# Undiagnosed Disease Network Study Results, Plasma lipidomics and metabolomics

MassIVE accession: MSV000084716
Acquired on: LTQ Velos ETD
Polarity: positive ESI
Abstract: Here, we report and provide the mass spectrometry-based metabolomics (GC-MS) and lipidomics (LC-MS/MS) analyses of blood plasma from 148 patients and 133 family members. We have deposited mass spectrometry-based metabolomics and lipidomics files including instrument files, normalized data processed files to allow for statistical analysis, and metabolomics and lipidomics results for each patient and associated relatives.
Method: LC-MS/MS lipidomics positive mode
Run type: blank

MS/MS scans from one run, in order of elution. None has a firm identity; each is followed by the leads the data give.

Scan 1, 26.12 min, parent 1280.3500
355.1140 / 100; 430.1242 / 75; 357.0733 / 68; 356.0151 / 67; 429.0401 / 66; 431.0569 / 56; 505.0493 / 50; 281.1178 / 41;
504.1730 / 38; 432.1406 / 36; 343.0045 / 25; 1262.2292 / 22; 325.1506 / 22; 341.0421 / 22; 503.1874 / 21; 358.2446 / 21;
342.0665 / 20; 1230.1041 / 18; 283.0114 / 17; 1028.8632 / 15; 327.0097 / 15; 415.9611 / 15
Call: Likely siloxane background ion. A better scan would help confirm this. Confidence 0.93.

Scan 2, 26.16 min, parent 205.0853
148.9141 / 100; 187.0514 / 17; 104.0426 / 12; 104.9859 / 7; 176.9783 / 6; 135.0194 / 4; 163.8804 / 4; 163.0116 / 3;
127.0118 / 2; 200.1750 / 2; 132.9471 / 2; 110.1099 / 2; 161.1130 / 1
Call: Best ion formula, uncertain: C12H13O3+. A better scan would help confirm this. Much of the strong signal is not assigned to this ion.

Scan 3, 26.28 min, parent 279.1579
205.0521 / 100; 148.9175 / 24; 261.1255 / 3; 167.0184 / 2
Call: Composition C16H23O4+; not identified further. A better scan would help confirm this. Much of the strong signal is not assigned to this ion.

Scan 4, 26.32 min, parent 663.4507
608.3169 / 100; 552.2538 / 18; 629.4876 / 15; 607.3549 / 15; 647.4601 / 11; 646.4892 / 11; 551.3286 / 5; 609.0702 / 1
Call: Composition C42H64O4P+; not identified further. A better scan would help confirm this. Much of the strong signal is not assigned to this ion.

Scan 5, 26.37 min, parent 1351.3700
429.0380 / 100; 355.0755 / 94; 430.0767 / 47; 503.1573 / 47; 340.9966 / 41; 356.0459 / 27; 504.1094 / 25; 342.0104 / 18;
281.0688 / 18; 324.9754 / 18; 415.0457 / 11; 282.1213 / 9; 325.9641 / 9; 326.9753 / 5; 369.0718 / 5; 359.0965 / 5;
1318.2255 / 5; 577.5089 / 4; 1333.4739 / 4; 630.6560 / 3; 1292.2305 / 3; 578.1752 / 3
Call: Likely siloxane background ion. A better scan would help confirm this. Confidence 0.93.

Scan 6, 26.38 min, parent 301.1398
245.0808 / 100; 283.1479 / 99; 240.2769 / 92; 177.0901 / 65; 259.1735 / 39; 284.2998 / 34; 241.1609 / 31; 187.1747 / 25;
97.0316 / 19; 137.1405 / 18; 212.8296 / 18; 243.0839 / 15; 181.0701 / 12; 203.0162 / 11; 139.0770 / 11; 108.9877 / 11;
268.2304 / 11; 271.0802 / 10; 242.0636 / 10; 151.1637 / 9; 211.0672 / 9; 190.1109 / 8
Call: Best ion formula, uncertain: C16H22NaO4+.

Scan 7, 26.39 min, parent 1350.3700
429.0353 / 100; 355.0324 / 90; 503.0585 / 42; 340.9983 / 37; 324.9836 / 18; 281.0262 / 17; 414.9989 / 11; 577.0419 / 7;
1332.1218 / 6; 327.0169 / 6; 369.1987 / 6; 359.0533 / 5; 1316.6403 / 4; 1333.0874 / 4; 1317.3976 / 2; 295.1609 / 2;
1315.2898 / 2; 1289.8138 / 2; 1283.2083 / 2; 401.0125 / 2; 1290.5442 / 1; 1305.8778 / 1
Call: Likely siloxane background ion. A better scan would help confirm this. Confidence 0.93.

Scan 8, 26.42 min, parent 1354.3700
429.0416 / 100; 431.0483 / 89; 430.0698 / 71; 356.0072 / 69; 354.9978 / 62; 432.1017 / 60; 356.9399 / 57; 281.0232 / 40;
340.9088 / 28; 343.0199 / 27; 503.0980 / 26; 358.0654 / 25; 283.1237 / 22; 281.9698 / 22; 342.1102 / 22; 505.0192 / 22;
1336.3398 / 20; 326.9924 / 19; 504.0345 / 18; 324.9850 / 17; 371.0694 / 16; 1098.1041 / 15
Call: Likely siloxane background ion. A better scan would help confirm this. Confidence 0.93.

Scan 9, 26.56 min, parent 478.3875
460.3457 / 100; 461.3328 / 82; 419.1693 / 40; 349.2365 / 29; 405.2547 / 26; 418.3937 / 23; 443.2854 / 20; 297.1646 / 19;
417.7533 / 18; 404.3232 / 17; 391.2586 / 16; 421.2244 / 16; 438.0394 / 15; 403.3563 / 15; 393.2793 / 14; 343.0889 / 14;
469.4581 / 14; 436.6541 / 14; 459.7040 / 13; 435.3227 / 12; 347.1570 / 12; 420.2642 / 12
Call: Best ion formula, uncertain: C29H52NO4+. A better scan would help confirm this. Much of the strong signal is not assigned to this ion.

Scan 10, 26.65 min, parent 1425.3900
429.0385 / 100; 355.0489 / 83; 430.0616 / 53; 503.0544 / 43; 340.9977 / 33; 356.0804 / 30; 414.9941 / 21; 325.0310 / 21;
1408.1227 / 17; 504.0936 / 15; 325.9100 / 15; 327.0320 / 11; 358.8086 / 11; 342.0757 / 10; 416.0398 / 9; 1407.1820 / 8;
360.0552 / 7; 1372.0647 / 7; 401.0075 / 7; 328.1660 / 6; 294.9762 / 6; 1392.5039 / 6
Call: Likely siloxane background ion. A better scan would help confirm this. Confidence 0.93.

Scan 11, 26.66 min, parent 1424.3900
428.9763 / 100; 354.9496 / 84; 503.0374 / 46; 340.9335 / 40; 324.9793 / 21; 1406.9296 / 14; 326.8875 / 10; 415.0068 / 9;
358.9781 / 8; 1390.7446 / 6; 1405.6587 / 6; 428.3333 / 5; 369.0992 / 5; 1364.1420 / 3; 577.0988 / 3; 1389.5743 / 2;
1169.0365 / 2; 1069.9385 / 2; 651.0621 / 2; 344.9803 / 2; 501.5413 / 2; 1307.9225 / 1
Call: Likely siloxane background ion. A better scan would help confirm this. Confidence 0.93.

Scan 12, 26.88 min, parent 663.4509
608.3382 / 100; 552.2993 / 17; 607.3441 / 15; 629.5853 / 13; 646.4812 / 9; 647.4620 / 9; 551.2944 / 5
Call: Composition C42H64O4P+; not identified further. A better scan would help confirm this. Much of the strong signal is not assigned to this ion.

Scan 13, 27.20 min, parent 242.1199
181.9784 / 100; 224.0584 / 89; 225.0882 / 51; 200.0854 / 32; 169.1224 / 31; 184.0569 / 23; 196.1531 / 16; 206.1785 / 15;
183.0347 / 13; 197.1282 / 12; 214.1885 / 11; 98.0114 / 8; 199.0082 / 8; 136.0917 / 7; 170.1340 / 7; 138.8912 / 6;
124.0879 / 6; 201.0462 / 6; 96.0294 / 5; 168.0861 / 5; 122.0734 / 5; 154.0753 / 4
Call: Best ion formula, uncertain: C12H20NO2S+. Much of the strong signal is not assigned to this ion.

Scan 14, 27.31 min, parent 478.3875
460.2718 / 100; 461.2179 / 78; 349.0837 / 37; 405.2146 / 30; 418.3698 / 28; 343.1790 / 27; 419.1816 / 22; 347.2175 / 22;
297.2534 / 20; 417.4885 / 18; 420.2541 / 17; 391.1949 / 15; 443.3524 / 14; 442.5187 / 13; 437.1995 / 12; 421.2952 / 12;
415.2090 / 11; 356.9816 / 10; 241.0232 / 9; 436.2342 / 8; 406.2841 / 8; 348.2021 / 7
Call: Best ion formula, uncertain: C29H52NO4+. A better scan would help confirm this. Much of the strong signal is not assigned to this ion.

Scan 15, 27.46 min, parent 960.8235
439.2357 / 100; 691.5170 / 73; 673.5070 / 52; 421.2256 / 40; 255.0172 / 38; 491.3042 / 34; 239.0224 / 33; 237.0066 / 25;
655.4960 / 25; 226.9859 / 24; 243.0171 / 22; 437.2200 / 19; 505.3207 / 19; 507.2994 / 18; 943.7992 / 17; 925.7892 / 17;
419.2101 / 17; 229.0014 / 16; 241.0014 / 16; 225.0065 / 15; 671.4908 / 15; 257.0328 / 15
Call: Precursor loses NH3 to 943.7992, H2O + NH3 to 925.7892.

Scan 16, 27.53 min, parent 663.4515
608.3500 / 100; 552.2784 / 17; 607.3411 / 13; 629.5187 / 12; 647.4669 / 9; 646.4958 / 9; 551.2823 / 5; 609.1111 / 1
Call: Composition C42H64O4P+; not identified further. A better scan would help confirm this. Much of the strong signal is not assigned to this ion.

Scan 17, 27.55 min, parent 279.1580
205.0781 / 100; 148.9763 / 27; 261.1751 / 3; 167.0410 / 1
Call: Best ion formula, uncertain: C16H23O4+. A better scan would help confirm this. Much of the strong signal is not assigned to this ion.

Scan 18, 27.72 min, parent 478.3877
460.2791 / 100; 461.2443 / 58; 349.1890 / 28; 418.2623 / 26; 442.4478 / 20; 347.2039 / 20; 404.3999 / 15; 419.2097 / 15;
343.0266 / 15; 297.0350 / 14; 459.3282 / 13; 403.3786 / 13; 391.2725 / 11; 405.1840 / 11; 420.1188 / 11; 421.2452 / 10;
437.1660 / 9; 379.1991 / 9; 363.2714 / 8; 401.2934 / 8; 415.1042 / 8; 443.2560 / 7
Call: Best ion formula, uncertain: C29H52NO4+. A better scan would help confirm this. Much of the strong signal is not assigned to this ion.

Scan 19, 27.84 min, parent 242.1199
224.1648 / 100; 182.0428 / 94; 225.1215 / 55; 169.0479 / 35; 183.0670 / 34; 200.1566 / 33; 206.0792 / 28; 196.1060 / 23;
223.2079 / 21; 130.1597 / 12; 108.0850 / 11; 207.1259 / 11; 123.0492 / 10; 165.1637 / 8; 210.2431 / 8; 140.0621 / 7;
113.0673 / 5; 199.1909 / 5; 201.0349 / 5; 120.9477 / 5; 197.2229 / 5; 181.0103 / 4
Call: Not annotated.

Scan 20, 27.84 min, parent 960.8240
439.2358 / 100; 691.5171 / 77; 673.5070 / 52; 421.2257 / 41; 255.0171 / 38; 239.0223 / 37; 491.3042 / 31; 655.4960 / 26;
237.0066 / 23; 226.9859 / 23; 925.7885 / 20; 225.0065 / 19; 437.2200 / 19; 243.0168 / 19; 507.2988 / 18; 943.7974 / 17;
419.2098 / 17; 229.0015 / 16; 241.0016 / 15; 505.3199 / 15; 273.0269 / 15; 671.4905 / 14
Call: Precursor loses NH3 to 943.7974, H2O + NH3 to 925.7885.

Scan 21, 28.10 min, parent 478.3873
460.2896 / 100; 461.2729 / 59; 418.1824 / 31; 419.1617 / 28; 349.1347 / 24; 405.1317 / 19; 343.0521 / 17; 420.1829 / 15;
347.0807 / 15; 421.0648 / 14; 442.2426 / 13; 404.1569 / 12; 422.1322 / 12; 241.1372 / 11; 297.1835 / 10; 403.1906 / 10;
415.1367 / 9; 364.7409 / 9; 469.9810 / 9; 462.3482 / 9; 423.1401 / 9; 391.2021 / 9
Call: Best ion formula, uncertain: C29H52NO4+. A better scan would help confirm this. Much of the strong signal is not assigned to this ion.

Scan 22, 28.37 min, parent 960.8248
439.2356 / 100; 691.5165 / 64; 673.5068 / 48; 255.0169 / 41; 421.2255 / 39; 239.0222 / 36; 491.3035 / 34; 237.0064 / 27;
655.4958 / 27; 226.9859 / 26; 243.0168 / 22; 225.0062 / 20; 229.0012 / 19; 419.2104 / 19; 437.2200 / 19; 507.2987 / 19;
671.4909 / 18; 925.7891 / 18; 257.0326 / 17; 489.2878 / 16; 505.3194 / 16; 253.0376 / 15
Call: Precursor loses H2O + NH3 to 925.7891.
